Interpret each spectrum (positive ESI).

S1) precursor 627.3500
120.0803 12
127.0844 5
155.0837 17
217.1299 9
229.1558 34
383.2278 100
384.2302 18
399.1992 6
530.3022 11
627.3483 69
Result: [M+H]+ of C32H46N6O7; a weak lead is Isoleucine, L-prolyl-phenylalanyl-prolylglycyl-prolyl-, CCC(C)C(NC(=O)C1CCCN1C(=O)CNC(=O)C1CCCN1C(=O)C(Cc1ccccc1)NC(=O)C1CCCN1)C(=O)O or something close to it. (p = 0.51). Retention time: 159 s.
Assigned peaks: m/z 120.0803 C8H10N+ | m/z 217.1299 C8H17N4O3+ | m/z 383.2278 C18H31N4O5+ | m/z 530.3022 C30H38N6O3+• | m/z 627.3483 C32H47N6O7+ precursor
Chance of each structure for C32H46N6O7 [M+H]+: Isoleucine, L-prolyl-phenylalanyl-prolylglycyl-prolyl-, CCC(C)C(NC(=O)C1CCCN1C(=O)CNC(=O)C1CCCN1C(=O)C(Cc1ccccc1)NC(=O)C1CCCN1)C(=O)O, p=0.51 | none of these, p=0.49

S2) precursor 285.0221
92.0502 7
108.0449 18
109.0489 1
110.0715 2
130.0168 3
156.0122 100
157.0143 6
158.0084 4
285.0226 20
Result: C10H9ClN4O2S, seen as [M+H]+; assigned to Sulfachloropyridazine, Nc1ccc(S(=O)(=O)Nc2ccc(Cl)nn2)cc1. Retention time: 148 s.

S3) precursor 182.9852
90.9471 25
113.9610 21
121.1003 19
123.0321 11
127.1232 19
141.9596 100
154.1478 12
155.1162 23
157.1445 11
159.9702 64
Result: Likely inorganic or metal-containing ion. A better scan would help confirm this. (p = 0.78). Retention time: 142 s.

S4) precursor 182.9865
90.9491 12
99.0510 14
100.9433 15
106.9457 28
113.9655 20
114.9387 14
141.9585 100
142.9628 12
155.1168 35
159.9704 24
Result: Likely inorganic or metal-containing ion. A better scan would help confirm this. (p = 0.70). Retention time: 145 s.

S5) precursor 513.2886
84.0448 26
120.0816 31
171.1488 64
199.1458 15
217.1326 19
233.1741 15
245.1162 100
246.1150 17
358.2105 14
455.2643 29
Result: Fragments with one fitting formula: 120.0816 C8H10N+, 84.0448 C4H6NO+. Retention time: 164 s.

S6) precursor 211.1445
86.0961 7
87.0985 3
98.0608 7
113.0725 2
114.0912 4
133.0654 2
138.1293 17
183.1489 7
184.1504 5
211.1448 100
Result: Ion formula probably C11H19N2O2+. Retention time: 117 s.

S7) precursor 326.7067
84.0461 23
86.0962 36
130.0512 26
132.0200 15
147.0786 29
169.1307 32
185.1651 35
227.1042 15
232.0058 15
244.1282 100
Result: Fragments with one fitting formula: 86.0962 C5H12N+. Retention time: 147 s.

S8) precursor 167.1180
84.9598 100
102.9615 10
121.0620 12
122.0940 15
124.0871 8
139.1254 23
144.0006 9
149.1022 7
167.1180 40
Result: Ion formula probably C9H15N2O+. A better scan would help confirm this. Some main peaks are unassigned, so the spectrum may be mixed. Retention time: 115 s.

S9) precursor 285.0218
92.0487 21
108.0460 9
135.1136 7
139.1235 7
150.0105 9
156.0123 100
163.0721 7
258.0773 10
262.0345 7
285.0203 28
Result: The ion is C10H10ClN4O2S+. Retention time: 158 s.

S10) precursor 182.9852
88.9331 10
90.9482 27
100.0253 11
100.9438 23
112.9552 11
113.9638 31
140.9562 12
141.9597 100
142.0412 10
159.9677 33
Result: Likely inorganic or metal-containing ion. A better scan would help confirm this. (p = 0.78). Retention time: 123 s.

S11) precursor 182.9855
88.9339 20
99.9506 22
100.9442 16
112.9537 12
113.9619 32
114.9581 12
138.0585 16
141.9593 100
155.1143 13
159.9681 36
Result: Likely inorganic or metal-containing ion. A better scan would help confirm this. (p = 0.75). Retention time: 143 s.

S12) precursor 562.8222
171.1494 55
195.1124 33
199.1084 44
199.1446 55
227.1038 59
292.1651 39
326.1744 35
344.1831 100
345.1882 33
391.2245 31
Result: Fragments with one fitting formula: 171.1494 C9H19N2O+. Retention time: 167 s.

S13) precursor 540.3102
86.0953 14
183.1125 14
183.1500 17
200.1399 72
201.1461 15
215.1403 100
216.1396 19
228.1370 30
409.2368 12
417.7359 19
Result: Fragments with one fitting formula: 86.0953 C5H12N+. Retention time: 156 s.

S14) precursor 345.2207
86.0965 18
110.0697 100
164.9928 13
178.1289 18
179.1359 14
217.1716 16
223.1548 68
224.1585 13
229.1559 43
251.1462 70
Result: Fragments with one fitting formula: 86.0965 C5H12N+. Retention time: 158 s.

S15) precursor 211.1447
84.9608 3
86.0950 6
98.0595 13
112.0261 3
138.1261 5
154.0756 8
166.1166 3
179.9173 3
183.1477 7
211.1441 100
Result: [M+H]+ of C11H18N2O2; a weak lead is Cyclo(proline-leucine), CC(C)CC1NC(=O)C2CCCN2C1=O or something close to it. Retention time: 131 s.

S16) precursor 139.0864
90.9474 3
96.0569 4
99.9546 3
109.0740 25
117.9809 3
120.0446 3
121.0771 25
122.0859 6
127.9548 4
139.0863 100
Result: The ion is C7H11N2O+. A better scan would help confirm this. Retention time: 135 s.

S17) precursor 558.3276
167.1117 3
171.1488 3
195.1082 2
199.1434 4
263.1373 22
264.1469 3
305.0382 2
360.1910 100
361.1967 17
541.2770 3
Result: [M+H]+ of C29H43N5O6; a weak lead is CC(C)C(N)C(=O)NC(C(=O)N1CCCC1C(=O)N1CCCC1C(=O)NC(Cc1ccccc1)C(=O)O)C(C)C or something close to it. Class: Polypeptides. (p = 0.65). Retention time: 157 s.
Assigned peaks: m/z 263.1373 C14H19N2O3+ | m/z 360.1910 C19H26N3O4+ (loss of C10H18N2O2)
Chance of each structure for C29H43N5O6 [M+H]+: CC(C)C(N)C(=O)NC(C(=O)N1CCCC1C(=O)N1CCCC1C(=O)NC(Cc1ccccc1)C(=O)O)C(C)C, p=0.65 | none of these, p=0.35

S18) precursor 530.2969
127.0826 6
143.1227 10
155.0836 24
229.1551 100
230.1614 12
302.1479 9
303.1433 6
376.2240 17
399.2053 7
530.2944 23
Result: Ion formula probably C27H40N5O6+. (p = 0.59). Retention time: 162 s.
Assigned peaks: m/z 229.1551 C11H21N2O3+ | m/z 302.1479 C16H20N3O3+ | m/z 303.1433 C15H19N4O3+ | m/z 399.2053 C26H27N2O2+ (loss of CH13N3O4) | m/z 530.2944 C27H40N5O6+ precursor
Chance of each structure for C27H39N5O6 [M+H]+: CCC(C)C(NC(=O)C1CCCN1C(=O)C(Cc1ccccc1)NC(=O)C1CCCN1C(=O)CN)C(=O)O, p=0.17 | CC(C)CC(NC(=O)C1CCCN1C(=O)C(Cc1ccccc1)NC(=O)C1CCCN1C(=O)CN)C(=O)O, p=0.03 | CCC(C)C(NC(=O)C1CCCN1C(=O)C(Cc1ccccc1)NC(=O)CNC(=O)C1CCCN1)C(=O)O (in silico), p=0.03 | CC=C(NC(=O)C(C)N)C(=O)NC(Cc1ccccc1)C(=O)N1CCCC1C(=O)NC(CC(C)C)C(=O)O (in silico), p=0.03 | none of these, p=0.74

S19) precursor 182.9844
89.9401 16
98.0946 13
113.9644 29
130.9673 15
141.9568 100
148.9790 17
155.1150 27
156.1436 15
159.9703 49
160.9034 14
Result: Likely inorganic or metal-containing ion. A better scan would help confirm this. (p = 0.75). Retention time: 141 s.

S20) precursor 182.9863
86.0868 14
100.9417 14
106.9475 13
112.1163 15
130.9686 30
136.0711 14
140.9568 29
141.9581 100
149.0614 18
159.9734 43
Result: Likely inorganic or metal-containing ion. A better scan would help confirm this. (p = 0.73). Retention time: 149 s.

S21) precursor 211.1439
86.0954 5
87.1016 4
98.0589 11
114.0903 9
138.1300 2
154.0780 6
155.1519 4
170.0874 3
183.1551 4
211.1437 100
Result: [M+H]+ of C11H18N2O2: Cyclo(proline-leucine), CC(C)CC1NC(=O)C2CCCN2C1=O, or an isomer much like it. Retention time: 172 s.

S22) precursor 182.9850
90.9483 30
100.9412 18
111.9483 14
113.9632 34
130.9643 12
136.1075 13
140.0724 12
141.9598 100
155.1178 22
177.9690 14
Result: Likely inorganic or metal-containing ion. A better scan would help confirm this. (p = 0.78). Retention time: 136 s.

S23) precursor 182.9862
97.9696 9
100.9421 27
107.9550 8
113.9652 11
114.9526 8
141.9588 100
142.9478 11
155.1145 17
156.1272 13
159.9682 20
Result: Likely inorganic or metal-containing ion. A better scan would help confirm this. (p = 0.74). Retention time: 138 s.

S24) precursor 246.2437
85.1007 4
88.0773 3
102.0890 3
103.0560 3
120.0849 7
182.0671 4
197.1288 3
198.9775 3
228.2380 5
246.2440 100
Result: Ion formula probably C14H32NO2+. Retention time: 180 s.

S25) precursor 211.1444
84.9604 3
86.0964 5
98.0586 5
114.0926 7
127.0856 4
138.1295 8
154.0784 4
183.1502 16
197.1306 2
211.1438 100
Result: The ion is C11H19N2O2+. Retention time: 176 s.

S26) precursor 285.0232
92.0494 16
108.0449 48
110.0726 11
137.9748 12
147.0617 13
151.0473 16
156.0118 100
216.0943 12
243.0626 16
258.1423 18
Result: No confident match or formula. Retention time: 157 s.

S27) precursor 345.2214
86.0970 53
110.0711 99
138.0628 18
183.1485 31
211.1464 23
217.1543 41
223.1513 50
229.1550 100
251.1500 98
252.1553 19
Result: Fragments with one fitting formula: 86.0970 C5H12N+. Retention time: 160 s.

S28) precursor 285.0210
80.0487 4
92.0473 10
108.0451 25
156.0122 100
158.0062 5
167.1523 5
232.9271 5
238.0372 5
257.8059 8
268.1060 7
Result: Likely Sulfachloropyridazine, Nc1ccc(S(=O)(=O)Nc2ccc(Cl)nn2)cc1 (C10H9ClN4O2S, [M+H]+). Class: Benzene and substituted derivatives. (p = 0.84). Retention time: 155 s.
Assigned peaks: m/z 80.0487 C5H6N+ | m/z 108.0451 C6H6NO+ (loss of C4H4ClN3OS) | m/z 156.0122 C6H6NO2S+ (loss of C4H4ClN3) | m/z 238.0372 C10H9ClN3O2+ (loss of HNS)
Chance of each structure for C10H9ClN4O2S [M+H]+: Sulfachloropyridazine, Nc1ccc(S(=O)(=O)Nc2ccc(Cl)nn2)cc1, p=0.84 | Sulfaclozine, Nc1ccc(S(=O)(=O)Nc2cncc(Cl)n2)cc1, p=0.04 | none of these, p=0.12

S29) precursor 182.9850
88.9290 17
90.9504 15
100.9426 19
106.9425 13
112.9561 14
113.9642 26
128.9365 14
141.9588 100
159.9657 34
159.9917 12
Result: Likely inorganic or metal-containing ion. A better scan would help confirm this. (p = 0.78). Retention time: 125 s.

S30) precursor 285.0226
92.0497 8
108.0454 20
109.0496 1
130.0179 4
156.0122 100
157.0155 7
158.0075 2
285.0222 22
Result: C10H9ClN4O2S, seen as [M+H]+; assigned to Sulfachloropyridazine, Nc1ccc(S(=O)(=O)Nc2ccc(Cl)nn2)cc1. Retention time: 147 s.

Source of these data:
Mass spectrometer: maXis
Sample: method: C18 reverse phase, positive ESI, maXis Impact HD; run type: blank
Study: HMP cultures full set
Keywords: bacteria, cultures, gut
Repository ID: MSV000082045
